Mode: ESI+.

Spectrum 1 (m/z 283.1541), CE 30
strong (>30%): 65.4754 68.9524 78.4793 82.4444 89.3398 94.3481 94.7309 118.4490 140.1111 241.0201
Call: Tentative composition C15H23O5+. A better scan would help confirm this. Some main peaks are unassigned, so the spectrum may be mixed. Retention 587 s.

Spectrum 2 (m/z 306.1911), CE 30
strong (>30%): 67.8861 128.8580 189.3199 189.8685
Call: Tentative composition C14H28NO6+. A better scan would help confirm this. Some main peaks are unassigned, so the spectrum may be mixed. Retention 587 s.

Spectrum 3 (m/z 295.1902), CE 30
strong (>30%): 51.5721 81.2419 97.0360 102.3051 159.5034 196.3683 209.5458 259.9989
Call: Tentative composition C17H27O4+. A better scan would help confirm this. Some main peaks are unassigned, so the spectrum may be mixed. The spectrum may be mixed. Retention 588 s.

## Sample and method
MS platform: Thermo Orbitrap ID-X Tribrid
Run type: pooled QC
Method: positive mode lipidomics, C18
Sample: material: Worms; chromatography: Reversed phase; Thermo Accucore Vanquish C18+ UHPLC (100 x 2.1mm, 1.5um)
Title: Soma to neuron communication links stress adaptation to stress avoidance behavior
